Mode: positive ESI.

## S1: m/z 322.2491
96.0807  72 <C6H10N+>
113.1074  108 <C6H13N2+>
114.0914  212 <C6H12NO+>
209.1651  1000 <C12H21N2O+ (C6H11NO lost)>
210.1685  118
226.1917  149 <C12H24N3O+ (C6H8O lost)>
322.2494  640 <C18H32N3O2+ (precursor)>
Annotation: Tentative composition C18H32N3O2+. Estimated probability 0.83. tR 5.3 min.

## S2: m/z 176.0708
130.0289  233
133.0286  50 <C8H5O2+ (C2H5N lost)>
148.0395  531 <C8H6NO2+ (C2H4 lost)>
176.0717  1000 <C10H10NO2+ (precursor)>
Annotation: Tentatively 2-ethylisoindole-1,3-dione, CCN1C(=O)c2ccccc2C1=O (C10H9NO2, [M+H]+). Estimated probability 0.57. tR 3.8 min.
Ranked candidates for C10H9NO2 [M+H]+: 0.57 2-ethylisoindole-1,3-dione, CCN1C(=O)c2ccccc2C1=O; 0.43 something else

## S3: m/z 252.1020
105.0699  1000 <C8H9+ (C8H5NO2 lost)>
193.0499  38
194.0531  49
Annotation: Tentative composition C16H14NO2+. Estimated probability 0.78. tR 9.7 min.

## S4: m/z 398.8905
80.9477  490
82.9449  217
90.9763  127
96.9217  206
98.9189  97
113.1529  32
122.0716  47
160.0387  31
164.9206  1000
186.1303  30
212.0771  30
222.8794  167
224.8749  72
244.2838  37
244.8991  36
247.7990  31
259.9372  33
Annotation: Reads as inorganic or metal-containing ion. Estimated probability 0.80. tR 0.7 min.

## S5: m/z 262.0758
234.0808  510 <C10H12N5S+ (CO lost)>
262.0757  1000 <C11H12N5OS+ (precursor)>
Annotation: Tentative composition C11H12N5OS+. Estimated probability 0.68. tR 9.0 min.

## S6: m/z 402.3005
107.0857  7 <C8H11+>
112.1122  43 <C7H14N+>
119.0852  7 <C9H11+>
125.1203  8
131.0854  7 <C10H11+>
135.0799  10 <C9H11O+>
138.1275  15 <C9H16N+>
145.1016  7 <C11H13+>
159.1170  7 <C12H15+>
164.1433  8 <C11H18N+>
178.1600  6
192.1746  12 <C13H22N+>
286.1288  9
304.3001  39 <C21H38N+ (C4H2O3 lost)>
326.2844  46 <C23H36N+ (C2H4O3 lost)>
329.1951  22
330.1975  109
358.3147  9
370.2742  57 <C24H36NO2+ (CH4O lost)>
372.2944  13
384.1854  8
402.3011  1000 <C25H40NO3+ (precursor)>
Annotation: Tentative composition C25H40NO3+. Estimated probability 0.75. tR 10.6 min.

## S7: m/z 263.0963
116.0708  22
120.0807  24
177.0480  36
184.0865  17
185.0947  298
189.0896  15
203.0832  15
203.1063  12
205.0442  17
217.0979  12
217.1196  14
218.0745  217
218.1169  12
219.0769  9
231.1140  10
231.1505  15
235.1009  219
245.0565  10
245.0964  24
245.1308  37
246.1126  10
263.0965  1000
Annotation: Losses from the precursor: CO to 235.1009, CH3NO to 218.0745. Candidate ion formulas, none certain: C12H15N4OS+, score 0.90. Under C12H15N4OS+: main product ions: 235.1009 C11H15N4S+, 218.0745 C11H12N3S+, 184.0865 C11H10N3+, 177.0480 C9H9N2S+, 120.0807 C8H10N+. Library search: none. tR 4.1 min.

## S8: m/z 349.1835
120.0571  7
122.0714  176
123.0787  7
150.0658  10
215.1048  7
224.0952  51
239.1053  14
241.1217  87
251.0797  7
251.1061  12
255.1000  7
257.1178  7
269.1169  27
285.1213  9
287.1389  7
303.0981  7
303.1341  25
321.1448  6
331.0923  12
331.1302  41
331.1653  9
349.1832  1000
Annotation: The ion is C14H30NaO8+. This ion alone may not settle the call. tR 2.8 min.

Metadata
Source given for the study: environmental samples
Mass spectrometer: Q Exactive
Preparation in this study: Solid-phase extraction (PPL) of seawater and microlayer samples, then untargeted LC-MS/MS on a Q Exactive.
Setting: seaspray mesocosm
Material: total organic matter
Extract: solid-phase extraction (PPL)
Study: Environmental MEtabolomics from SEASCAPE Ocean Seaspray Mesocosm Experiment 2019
